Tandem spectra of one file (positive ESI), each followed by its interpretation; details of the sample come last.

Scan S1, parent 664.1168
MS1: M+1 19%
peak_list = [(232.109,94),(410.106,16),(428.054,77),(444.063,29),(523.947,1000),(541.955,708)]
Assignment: Reads as inorganic or metal-containing ion. Estimated probability 0.80. RT = 12.0 min CE 35.

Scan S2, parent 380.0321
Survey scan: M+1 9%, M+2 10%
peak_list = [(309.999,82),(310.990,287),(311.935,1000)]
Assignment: Reads as inorganic or metal-containing ion. A better scan would help confirm this. Estimated probability 0.78. RT = 12.4 min CE 35.

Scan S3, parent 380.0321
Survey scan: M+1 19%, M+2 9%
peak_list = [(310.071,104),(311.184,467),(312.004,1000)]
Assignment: Reads as inorganic or metal-containing ion. A better scan would help confirm this. Estimated probability 0.78. RT = 12.4 min CE 35.

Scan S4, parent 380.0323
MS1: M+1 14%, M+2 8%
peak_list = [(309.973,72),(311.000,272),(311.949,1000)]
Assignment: Reads as inorganic or metal-containing ion. A better scan would help confirm this. Estimated probability 0.78. RT = 12.5 min CE 35.

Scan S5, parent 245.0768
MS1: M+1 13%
peak_list = [(113.070,1000,"C5H9N2O+"),(221.186,17),(227.040,34)]
Assignment: Tentative composition C9H13N2O6+. Estimated probability 0.64. RT = 12.6 min CE 35.

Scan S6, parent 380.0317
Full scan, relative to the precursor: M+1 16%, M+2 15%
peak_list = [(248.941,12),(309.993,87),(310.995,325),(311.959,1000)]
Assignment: Reads as inorganic or metal-containing ion. A better scan would help confirm this. Estimated probability 0.78. RT = 12.7 min CE 35.

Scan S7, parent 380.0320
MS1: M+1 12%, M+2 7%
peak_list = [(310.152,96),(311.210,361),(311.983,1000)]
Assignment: Reads as inorganic or metal-containing ion. A better scan would help confirm this. Estimated probability 0.78. RT = 12.8 min CE 35.

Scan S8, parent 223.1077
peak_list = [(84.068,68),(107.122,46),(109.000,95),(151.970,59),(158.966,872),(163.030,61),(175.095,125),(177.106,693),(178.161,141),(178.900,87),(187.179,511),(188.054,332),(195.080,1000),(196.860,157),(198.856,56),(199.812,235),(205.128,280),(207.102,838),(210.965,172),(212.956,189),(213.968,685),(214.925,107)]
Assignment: Tentative composition C11H15N2O3+. This ion alone may not settle the call. Some main peaks are unassigned, so the spectrum may be mixed. The spectrum may be mixed. RT = 12.9 min CE 35.

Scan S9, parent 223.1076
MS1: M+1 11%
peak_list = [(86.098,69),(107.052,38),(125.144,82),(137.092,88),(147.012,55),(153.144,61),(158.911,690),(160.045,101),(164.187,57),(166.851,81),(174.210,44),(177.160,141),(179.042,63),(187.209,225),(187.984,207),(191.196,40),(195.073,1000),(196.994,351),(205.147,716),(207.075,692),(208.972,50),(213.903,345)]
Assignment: The ion is C11H15N2O3+. This ion alone may not settle the call. Some main peaks are unassigned, so the spectrum may be mixed. RT = 12.9 min CE 35.

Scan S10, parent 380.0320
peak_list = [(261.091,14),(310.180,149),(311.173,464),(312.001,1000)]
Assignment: Reads as inorganic or metal-containing ion. A better scan would help confirm this. Estimated probability 0.78. RT = 12.9 min CE 35.

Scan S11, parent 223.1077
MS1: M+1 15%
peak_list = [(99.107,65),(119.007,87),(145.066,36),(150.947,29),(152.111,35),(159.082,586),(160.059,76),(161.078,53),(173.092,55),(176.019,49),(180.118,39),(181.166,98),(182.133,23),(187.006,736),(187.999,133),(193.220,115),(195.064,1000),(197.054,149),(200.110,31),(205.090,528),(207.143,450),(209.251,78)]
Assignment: The ion is C11H15N2O3+. This ion alone may not settle the call. Some main peaks are unassigned, so the spectrum may be mixed. RT = 12.9 min CE 35.

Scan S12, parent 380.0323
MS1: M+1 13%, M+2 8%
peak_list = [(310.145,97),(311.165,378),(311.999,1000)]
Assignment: Reads as inorganic or metal-containing ion. A better scan would help confirm this. Estimated probability 0.78. RT = 12.9 min CE 35.

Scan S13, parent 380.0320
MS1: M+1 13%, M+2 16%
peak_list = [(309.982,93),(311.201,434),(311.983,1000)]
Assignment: Reads as inorganic or metal-containing ion. A better scan would help confirm this. Estimated probability 0.78. RT = 13.0 min CE 35.

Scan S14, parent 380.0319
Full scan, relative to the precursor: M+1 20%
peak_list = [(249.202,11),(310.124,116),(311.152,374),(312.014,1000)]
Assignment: Reads as inorganic or metal-containing ion. A better scan would help confirm this. Estimated probability 0.78. RT = 13.0 min CE 35.

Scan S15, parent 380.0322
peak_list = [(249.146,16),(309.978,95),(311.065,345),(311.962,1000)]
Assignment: Reads as inorganic or metal-containing ion. Estimated probability 0.80. RT = 13.1 min CE 35.

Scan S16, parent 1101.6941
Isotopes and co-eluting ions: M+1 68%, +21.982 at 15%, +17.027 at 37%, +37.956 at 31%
peak_list = [(339.237,63),(372.258,41),(391.244,43),(422.239,25),(485.213,190),(486.268,76),(504.205,91),(514.175,27),(598.175,32),(607.147,126),(619.258,36),(632.274,32),(637.272,26),(647.330,351),(665.228,1000,"C30H33N8O10+"),(745.258,36),(874.255,31),(891.362,50),(892.460,71),(970.486,32),(1043.262,210),(1083.604,218)]
Assignment: Tentatively Aureobasidin A, CCC(C)C1NC(=O)C2CCCN2C(=O)C(Cc2ccccc2)N(C)C(=O)C(Cc2ccccc2)NC(=O)C(C(C)C)N(C)C(=O)C(C(C)CC)OC(=O)C(C(C)(C)O)N(C)C(=O)C(CC(C)C)NC(=O)C(C(C)C)N(C)C1=O or a related isomer (C60H92N8O11, [M+H]+). Estimated probability 0.56. RT = 13.3 min CE 35.
Ranked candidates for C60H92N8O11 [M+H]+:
Aureobasidin A, CCC(C)C1NC(=O)C2CCCN2C(=O)C(Cc2ccccc2)N(C)C(=O)C(Cc2ccccc2)NC(=O)C(C(C)C)N(C)C(=O)C(C(C)CC)OC(=O)C(C(C)(C)O)N(C)C(=O)C(CC(C)C)NC(=O)C(C(C)C)N(C)C1=O 0.56
not listed 0.44

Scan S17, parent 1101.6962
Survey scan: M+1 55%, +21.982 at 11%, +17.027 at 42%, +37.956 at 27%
peak_list = [(339.114,83),(372.231,24),(391.192,24),(456.148,22),(485.311,138),(486.278,102),(504.309,38),(514.201,24),(536.298,34),(598.184,20),(607.289,103),(632.215,48),(637.354,29),(647.337,246),(665.227,1000,"C30H33N8O10+"),(859.415,23),(891.310,39),(892.291,66),(970.394,23),(988.405,40),(1043.217,192),(1083.536,229)]
Assignment: Tentatively Aureobasidin A, CCC(C)C1NC(=O)C2CCCN2C(=O)C(Cc2ccccc2)N(C)C(=O)C(Cc2ccccc2)NC(=O)C(C(C)C)N(C)C(=O)C(C(C)CC)OC(=O)C(C(C)(C)O)N(C)C(=O)C(CC(C)C)NC(=O)C(C(C)C)N(C)C1=O or a related isomer (C60H92N8O11, [M+H]+). A better scan would help confirm this. Estimated probability 0.52. RT = 13.3 min CE 35.
Ranked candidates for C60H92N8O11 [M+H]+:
Aureobasidin A, CCC(C)C1NC(=O)C2CCCN2C(=O)C(Cc2ccccc2)N(C)C(=O)C(Cc2ccccc2)NC(=O)C(C(C)C)N(C)C(=O)C(C(C)CC)OC(=O)C(C(C)(C)O)N(C)C(=O)C(CC(C)C)NC(=O)C(C(C)C)N(C)C1=O 0.52
not listed 0.48

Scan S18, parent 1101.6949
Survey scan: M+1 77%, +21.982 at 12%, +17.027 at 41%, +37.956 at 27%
peak_list = [(339.194,63),(357.094,18),(391.183,20),(485.189,113),(486.103,74),(504.247,37),(514.274,35),(536.194,26),(598.412,16),(607.348,59),(632.271,36),(637.504,16),(647.244,263),(665.237,1000,"C30H33N8O10+"),(745.407,29),(834.112,39),(891.549,40),(892.293,29),(970.250,17),(988.432,32),(1043.344,125),(1083.530,163)]
Assignment: Tentatively Aureobasidin A, CCC(C)C1NC(=O)C2CCCN2C(=O)C(Cc2ccccc2)N(C)C(=O)C(Cc2ccccc2)NC(=O)C(C(C)C)N(C)C(=O)C(C(C)CC)OC(=O)C(C(C)(C)O)N(C)C(=O)C(CC(C)C)NC(=O)C(C(C)C)N(C)C1=O or a related isomer (C60H92N8O11, [M+H]+). A better scan would help confirm this. Estimated probability 0.52. RT = 13.3 min CE 35.
Ranked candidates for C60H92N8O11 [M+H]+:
Aureobasidin A, CCC(C)C1NC(=O)C2CCCN2C(=O)C(Cc2ccccc2)N(C)C(=O)C(Cc2ccccc2)NC(=O)C(C(C)C)N(C)C(=O)C(C(C)CC)OC(=O)C(C(C)(C)O)N(C)C(=O)C(CC(C)C)NC(=O)C(C(C)C)N(C)C1=O 0.52
not listed 0.48

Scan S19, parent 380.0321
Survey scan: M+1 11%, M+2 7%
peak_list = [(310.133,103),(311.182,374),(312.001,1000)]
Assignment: Reads as inorganic or metal-containing ion. A better scan would help confirm this. Estimated probability 0.78. RT = 13.3 min CE 35.

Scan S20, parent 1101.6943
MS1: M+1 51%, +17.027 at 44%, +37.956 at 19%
peak_list = [(339.202,51),(372.211,28),(391.314,37),(485.291,126),(486.303,79),(504.314,28),(514.141,19),(536.279,14),(598.291,26),(607.337,104),(632.334,66),(637.320,32),(647.385,265),(665.232,1000,"C30H33N8O10+"),(834.344,20),(891.282,55),(892.254,52),(970.080,22),(988.524,44),(1043.322,186),(1073.501,35),(1083.530,191)]
Assignment: Tentatively Aureobasidin A, CCC(C)C1NC(=O)C2CCCN2C(=O)C(Cc2ccccc2)N(C)C(=O)C(Cc2ccccc2)NC(=O)C(C(C)C)N(C)C(=O)C(C(C)CC)OC(=O)C(C(C)(C)O)N(C)C(=O)C(CC(C)C)NC(=O)C(C(C)C)N(C)C1=O or a related isomer (C60H92N8O11, [M+H]+). Estimated probability 0.56. RT = 13.4 min CE 35.
Ranked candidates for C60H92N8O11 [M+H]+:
Aureobasidin A, CCC(C)C1NC(=O)C2CCCN2C(=O)C(Cc2ccccc2)N(C)C(=O)C(Cc2ccccc2)NC(=O)C(C(C)C)N(C)C(=O)C(C(C)CC)OC(=O)C(C(C)(C)O)N(C)C(=O)C(CC(C)C)NC(=O)C(C(C)C)N(C)C1=O 0.56
CCC(C)C1OC(=O)C(C(C)(C)O)N(C)C(=O)C(CC(C)C)NC(=O)C(C(C)C)N(C)C(=O)C(CC(C)C)NC(=O)C2CCCN2C(=O)C(Cc2ccccc2)N(C)C(=O)C(Cc2ccccc2)NC(=O)C(C(C)C)N(C)C1=O 0.04
not listed 0.40

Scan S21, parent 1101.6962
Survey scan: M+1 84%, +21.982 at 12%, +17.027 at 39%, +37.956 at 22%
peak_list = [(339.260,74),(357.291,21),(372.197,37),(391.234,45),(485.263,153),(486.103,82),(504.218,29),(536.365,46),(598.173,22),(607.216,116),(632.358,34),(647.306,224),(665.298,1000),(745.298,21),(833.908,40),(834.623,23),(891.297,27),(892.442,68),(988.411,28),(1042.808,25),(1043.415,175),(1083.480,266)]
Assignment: Tentatively Aureobasidin A, CCC(C)C1NC(=O)C2CCCN2C(=O)C(Cc2ccccc2)N(C)C(=O)C(Cc2ccccc2)NC(=O)C(C(C)C)N(C)C(=O)C(C(C)CC)OC(=O)C(C(C)(C)O)N(C)C(=O)C(CC(C)C)NC(=O)C(C(C)C)N(C)C1=O or a related isomer (C60H92N8O11, [M+H]+). A better scan would help confirm this. Estimated probability 0.52. RT = 13.4 min CE 35.
Ranked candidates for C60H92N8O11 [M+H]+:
Aureobasidin A, CCC(C)C1NC(=O)C2CCCN2C(=O)C(Cc2ccccc2)N(C)C(=O)C(Cc2ccccc2)NC(=O)C(C(C)C)N(C)C(=O)C(C(C)CC)OC(=O)C(C(C)(C)O)N(C)C(=O)C(CC(C)C)NC(=O)C(C(C)C)N(C)C1=O 0.52
not listed 0.48

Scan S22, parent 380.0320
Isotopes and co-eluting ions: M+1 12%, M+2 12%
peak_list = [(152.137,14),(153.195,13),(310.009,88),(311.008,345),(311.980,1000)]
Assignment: Reads as inorganic or metal-containing ion. A better scan would help confirm this. Estimated probability 0.78. RT = 13.4 min CE 35.

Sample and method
Study organism: Spinacia oleracea
MS platform: LTQ-FT (Thermo Fisher Scientific)
Run details: tissue: leaf; treatment: no film; cultivar: Wasesaradaakari; organism: Spinacia oleracea
